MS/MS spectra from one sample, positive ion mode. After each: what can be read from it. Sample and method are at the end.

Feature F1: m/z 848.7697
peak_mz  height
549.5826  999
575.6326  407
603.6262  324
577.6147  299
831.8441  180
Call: Tentative composition C53H102NO6+. It comes off at 27.7 min.

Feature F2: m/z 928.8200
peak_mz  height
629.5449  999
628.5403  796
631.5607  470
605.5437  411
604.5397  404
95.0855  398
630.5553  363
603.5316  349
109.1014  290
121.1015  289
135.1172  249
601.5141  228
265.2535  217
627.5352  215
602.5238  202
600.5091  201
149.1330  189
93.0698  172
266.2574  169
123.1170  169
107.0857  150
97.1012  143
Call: The ion is C59H108NO6+. The selected precursor is its M+2 isotope peak. It comes off at 27.9 min.

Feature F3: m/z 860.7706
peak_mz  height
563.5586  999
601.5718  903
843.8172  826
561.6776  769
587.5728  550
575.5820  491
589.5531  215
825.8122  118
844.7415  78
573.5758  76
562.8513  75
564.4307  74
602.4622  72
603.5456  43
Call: Tentative composition C54H102NO6+. It comes off at 27.5 min.

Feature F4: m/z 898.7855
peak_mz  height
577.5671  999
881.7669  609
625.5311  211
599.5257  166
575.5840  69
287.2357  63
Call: Tentative composition C57H104NO6+. It comes off at 27.6 min.

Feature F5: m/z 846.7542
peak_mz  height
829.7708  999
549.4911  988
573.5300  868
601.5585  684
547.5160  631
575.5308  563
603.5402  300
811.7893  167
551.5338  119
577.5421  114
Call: Tentative composition C53H100NO6+. It comes off at 27.3 min.

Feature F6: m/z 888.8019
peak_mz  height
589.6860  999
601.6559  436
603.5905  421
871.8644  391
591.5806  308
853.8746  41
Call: Tentative composition C56H106NO6+. It comes off at 27.9 min.

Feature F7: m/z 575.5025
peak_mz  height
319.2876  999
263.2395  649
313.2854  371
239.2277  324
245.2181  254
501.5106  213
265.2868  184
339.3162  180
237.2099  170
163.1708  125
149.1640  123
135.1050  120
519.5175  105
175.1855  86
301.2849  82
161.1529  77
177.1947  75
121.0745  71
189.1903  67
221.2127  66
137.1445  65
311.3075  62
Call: The ion is C37H67O4+. A better scan would help confirm this. It comes off at 27.3 min.

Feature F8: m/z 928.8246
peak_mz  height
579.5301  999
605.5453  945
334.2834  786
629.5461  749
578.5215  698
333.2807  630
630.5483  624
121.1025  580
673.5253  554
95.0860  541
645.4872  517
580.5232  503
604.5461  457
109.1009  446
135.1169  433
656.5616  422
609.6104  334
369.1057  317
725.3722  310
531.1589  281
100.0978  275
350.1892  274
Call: The ion is C59H108NO6+. The selected precursor is its M+2 isotope peak. It comes off at 28.0 min.

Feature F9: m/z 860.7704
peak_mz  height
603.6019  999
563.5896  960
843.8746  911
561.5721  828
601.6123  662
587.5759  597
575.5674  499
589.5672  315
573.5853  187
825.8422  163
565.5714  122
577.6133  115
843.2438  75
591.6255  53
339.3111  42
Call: Tentative composition C54H102NO6+. It comes off at 27.6 min.

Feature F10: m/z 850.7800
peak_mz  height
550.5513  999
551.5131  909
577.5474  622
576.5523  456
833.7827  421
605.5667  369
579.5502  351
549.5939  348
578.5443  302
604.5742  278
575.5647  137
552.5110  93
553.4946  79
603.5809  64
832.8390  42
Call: Tentative composition C53H102NO6+. The selected precursor is its M+2 isotope peak. It comes off at 27.7 min.

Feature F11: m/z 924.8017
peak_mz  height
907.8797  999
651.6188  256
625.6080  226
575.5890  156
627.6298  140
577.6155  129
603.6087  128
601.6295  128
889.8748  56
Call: The ion is C59H106NO6+. A better scan would help confirm this. It comes off at 27.5 min.

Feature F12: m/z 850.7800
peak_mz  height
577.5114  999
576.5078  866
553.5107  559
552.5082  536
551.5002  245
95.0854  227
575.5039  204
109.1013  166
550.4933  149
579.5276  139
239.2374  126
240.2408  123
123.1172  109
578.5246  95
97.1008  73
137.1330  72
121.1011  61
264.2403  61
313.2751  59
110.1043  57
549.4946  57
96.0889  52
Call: The ion is C53H102NO6+. The selected precursor is its M+2 isotope peak. It comes off at 27.9 min.

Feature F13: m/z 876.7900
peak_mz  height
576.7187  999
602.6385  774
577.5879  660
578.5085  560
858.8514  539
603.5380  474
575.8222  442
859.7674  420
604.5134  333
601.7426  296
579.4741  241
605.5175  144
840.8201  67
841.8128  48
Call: Tentative composition C55H104NO6+. The selected precursor is its M+2 isotope peak. It comes off at 27.7 min.

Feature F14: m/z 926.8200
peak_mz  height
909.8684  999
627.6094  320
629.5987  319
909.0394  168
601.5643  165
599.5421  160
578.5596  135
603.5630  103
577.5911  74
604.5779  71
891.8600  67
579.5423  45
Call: The ion is C59H108NO6+. A better scan would help confirm this. It comes off at 27.8 min.

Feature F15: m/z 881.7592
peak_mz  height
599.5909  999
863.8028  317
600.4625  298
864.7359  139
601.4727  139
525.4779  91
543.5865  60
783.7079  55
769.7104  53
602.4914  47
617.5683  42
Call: The ion is C57H101O6+. A better scan would help confirm this. Much of the strong signal is not assigned to this ion. It comes off at 27.4 min.

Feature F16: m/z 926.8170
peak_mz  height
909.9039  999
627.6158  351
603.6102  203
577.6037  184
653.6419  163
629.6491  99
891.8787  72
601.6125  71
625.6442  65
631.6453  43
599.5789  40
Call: Tentative composition C59H108NO6+. Much of the strong signal is not assigned to this ion. It comes off at 27.9 min.

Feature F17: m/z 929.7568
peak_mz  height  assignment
647.6263  999
625.6121  481  C40H81O4+
673.6454  395  C43H86NaO3+
599.5974  200  C38H79O4+
648.6076  107
649.6498  90  C43H85O3+
623.6251  87
626.6418  52
597.6082  50
911.9601  49
674.6113  47
Call: The ion is C59H102NaO6+. A better scan would help confirm this. It comes off at 27.6 min.

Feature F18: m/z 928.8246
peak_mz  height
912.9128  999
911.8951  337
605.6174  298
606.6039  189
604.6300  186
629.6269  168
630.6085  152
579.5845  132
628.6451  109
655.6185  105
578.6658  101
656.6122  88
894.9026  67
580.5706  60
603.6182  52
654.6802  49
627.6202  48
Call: Tentative composition C59H108NO6+. The selected precursor is its M+2 isotope peak. It comes off at 28.0 min.

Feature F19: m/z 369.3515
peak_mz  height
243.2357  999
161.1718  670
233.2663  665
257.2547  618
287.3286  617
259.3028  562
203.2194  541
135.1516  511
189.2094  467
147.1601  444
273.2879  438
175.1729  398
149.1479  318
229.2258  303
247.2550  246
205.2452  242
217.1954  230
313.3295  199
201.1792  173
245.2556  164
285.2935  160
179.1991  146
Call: The ion is C27H45+. A better scan would help confirm this. Much of the strong signal is not assigned to this ion. It comes off at 27.9 min.

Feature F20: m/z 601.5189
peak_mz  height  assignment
601.5201  999  C39H69O4+ precursor
95.0854  691  C7H11+
109.1013  465  C8H13+
121.1014  358  C9H13+
135.1172  355  C10H15+
123.1171  281  C9H15+
263.2376  247  C18H31O+
97.1011  207  C7H13+
149.1328  200  C11H17+
265.2532  191  C18H33O+
107.0856  177  C8H11+
93.0698  175  C7H9+
137.1328  142  C10H17+
163.1485  126  C12H19+
133.1015  111  C10H13+
247.2427  107  C18H31+
111.1169  105  C8H15+
161.1329  102  C12H17+
147.1172  91  C11H15+
245.2271  90  C18H29+
175.1486  87  C13H19+
545.4944  80  C36H65O3+ (loss of C3H4O)
Call: C39H69O4+; most likely C39H70O5 as [M+H-H2O]+. No structure assigned. It comes off at 27.3 min.

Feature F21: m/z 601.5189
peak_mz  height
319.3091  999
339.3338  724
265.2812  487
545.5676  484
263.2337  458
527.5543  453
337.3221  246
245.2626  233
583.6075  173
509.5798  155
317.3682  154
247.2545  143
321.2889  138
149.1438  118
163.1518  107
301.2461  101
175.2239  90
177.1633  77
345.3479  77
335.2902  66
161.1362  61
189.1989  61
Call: Tentative composition C39H69O4+. It comes off at 27.9 min.

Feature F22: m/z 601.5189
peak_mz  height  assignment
601.5201  999  C39H69O4+ precursor
95.0854  550  C7H11+
109.1013  381  C8H13+
121.1014  291  C9H13+
135.1171  285  C10H15+
123.1171  209  C9H15+
263.2375  199  C18H31O+
97.1011  171  C7H13+
149.1328  162  C11H17+
93.0698  148  C7H9+
265.2531  132  C18H33O+
107.0855  126  C8H11+
163.1485  107  C12H19+
137.1328  107  C10H17+
133.1014  89  C10H13+
161.1329  84  C12H17+
545.4940  83  C36H65O3+ (loss of C3H4O)
111.1169  81  C8H15+
247.2427  77  C18H31+
147.1173  69  C11H15+
151.1484  68  C11H19+
175.1485  68  C13H19+
Call: C39H69O4+; most likely C39H70O5 as [M+H-H2O]+. No structure assigned. It comes off at 27.9 min.

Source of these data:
Sample origin: Homo sapiens
MS platform: LTQ Velos ETD
Preparation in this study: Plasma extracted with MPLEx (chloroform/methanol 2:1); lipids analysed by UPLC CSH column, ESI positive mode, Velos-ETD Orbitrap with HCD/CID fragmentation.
Method: LC-MS/MS lipidomics, positive mode
Material: blood plasma
Project: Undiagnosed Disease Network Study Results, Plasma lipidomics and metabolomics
